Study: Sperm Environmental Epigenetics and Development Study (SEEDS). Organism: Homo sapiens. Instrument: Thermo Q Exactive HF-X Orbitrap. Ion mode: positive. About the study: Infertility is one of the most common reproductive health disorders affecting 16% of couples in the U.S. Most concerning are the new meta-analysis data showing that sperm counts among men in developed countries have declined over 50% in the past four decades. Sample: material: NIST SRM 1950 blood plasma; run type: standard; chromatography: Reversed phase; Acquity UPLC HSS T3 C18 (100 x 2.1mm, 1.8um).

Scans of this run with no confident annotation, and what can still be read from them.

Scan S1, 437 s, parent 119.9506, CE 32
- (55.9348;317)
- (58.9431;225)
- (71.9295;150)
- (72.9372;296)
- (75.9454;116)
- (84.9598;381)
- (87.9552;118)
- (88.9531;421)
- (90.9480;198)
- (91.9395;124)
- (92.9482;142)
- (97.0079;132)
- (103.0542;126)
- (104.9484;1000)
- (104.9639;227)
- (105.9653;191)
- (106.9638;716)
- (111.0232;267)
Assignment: Reads as inorganic or metal-containing ion. (p = 0.80) The spectrum may be mixed.

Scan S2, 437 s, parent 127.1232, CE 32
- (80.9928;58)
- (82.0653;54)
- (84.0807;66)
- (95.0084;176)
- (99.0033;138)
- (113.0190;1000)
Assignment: By mass alone: 84.0807 C5H10N+, 82.0653 C5H8N+. The spectrum may be mixed.

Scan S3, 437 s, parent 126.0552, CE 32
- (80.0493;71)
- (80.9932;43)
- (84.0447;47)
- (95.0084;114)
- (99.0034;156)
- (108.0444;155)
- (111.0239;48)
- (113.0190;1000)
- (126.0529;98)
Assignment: Tentative composition C6H8NO2+. Some main peaks are unassigned, so the spectrum may be mixed. The spectrum may be mixed.

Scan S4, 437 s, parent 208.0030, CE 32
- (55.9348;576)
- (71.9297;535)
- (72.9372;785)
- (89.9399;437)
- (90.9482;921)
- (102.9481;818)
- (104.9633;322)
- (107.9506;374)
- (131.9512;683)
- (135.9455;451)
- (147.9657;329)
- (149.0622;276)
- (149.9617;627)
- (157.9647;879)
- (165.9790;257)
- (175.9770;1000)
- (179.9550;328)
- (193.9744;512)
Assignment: Reads as inorganic or metal-containing ion. (p = 0.80) The spectrum may be mixed.

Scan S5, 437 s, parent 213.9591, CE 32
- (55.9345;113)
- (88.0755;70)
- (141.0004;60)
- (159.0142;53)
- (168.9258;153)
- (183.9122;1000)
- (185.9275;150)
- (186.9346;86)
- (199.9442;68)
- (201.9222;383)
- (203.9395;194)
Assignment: Reads as inorganic or metal-containing ion. (p = 0.80)

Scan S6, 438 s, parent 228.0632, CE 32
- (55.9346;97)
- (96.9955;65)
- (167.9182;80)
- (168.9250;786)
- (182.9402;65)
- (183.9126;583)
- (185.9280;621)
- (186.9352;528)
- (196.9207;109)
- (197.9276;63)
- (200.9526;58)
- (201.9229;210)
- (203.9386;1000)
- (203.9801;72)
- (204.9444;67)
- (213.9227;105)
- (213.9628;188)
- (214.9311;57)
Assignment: Composition C11H11NNaO3+; not identified further. This ion alone may not settle the call. Some main peaks are unassigned, so the spectrum may be mixed. The spectrum may be mixed.

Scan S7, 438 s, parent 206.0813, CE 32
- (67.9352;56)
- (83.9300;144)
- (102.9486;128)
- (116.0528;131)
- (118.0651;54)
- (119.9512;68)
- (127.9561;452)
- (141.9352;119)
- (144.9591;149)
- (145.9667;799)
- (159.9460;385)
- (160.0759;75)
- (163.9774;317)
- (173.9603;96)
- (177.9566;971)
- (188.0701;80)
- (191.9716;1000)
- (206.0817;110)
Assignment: Composition C11H12NO3+; not identified further. This scan alone may not settle the call. Some main peaks are unassigned, so the spectrum may be mixed. The spectrum may be mixed.

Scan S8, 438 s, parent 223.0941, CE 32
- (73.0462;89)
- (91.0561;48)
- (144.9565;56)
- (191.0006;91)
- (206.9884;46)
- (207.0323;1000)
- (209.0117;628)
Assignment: Reads as siloxane background ion. (p = 0.95) The spectrum may be mixed.
